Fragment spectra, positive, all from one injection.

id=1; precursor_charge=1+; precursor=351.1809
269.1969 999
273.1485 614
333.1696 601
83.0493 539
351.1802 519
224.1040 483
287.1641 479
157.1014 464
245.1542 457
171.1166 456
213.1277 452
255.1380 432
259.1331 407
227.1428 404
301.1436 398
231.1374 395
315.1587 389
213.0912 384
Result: The ion is C19H27O6+. Estimated probability 0.99. Retention 440 s.
Annotated peaks: m/z 351.1802 precursor; m/z 333.1696 C19H25O5+ loss of H2O; m/z 315.1587 C19H23O4+ loss of 2 H2O; m/z 301.1436 C18H21O4+ loss of CH6O2; m/z 287.1641 C18H23O3+ loss of CH2O2 + H2O; m/z 273.1485 C17H21O3+ loss of C2H6O3; m/z 259.1331 C16H19O3+ loss of C3H8O3; m/z 255.1380 C17H19O2+ loss of C2H8O4; m/z 245.1542 C16H21O2+; m/z 231.1374 C15H19O2+; m/z 227.1428 C16H19O+; m/z 224.1040 C12H16O4+•; m/z 213.1277 C15H17O+; m/z 171.1166 C13H15+; m/z 157.1014 C12H13+; m/z 83.0493 C5H7O+

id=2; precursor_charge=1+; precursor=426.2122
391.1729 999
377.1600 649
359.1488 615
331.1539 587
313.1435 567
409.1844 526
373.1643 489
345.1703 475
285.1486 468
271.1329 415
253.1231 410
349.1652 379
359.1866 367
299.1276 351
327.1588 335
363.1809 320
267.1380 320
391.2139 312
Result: C21H32NO8+; most likely C21H28O8 as [M+NH4]+. No structure assigned. Estimated probability 0.94. Retention 440 s.
Annotated peaks: m/z 409.1844 C21H29O8+ loss of NH3; m/z 377.1600 C20H25O7+ loss of CH7NO; m/z 373.1643 C21H25O6+ loss of 2 H2O + NH3; m/z 363.1809 C20H27O6+ loss of CH5NO2; m/z 359.1488 C20H23O6+ loss of CH9NO2; m/z 349.1652 C19H25O6+ loss of C2H7NO2; m/z 345.1703 C20H25O5+ loss of CH7NO3; m/z 331.1539 C19H23O5+ loss of C2H9NO3; m/z 327.1588 C20H23O4+ loss of CH9NO4; m/z 313.1435 C19H21O4+; m/z 299.1276 C18H19O4+; m/z 285.1486 C18H21O3+; m/z 267.1380 C18H19O2+

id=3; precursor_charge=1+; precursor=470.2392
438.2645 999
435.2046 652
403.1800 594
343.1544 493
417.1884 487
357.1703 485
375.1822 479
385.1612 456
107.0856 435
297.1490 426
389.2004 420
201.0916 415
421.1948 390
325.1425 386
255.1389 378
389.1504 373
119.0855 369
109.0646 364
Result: C23H36NO9+; most likely C23H32O9 as [M+NH4]+. No structure assigned. This scan alone may not settle the call. Estimated probability 0.92. Retention 442 s.
Annotated peaks: m/z 357.1703 C21H25O5+; m/z 343.1544 C20H23O5+; m/z 325.1425 C20H21O4+; m/z 255.1389 C17H19O2+; m/z 201.0916 C13H13O2+; m/z 119.0855 C9H11+; m/z 109.0646 C7H9O+; m/z 107.0856 C8H11+

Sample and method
Source given for the study: environmental samples
Mass spectrometer: Q Exactive
This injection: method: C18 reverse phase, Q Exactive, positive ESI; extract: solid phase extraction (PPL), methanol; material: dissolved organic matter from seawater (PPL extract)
Project: Lab ETNP 2017 and 2018
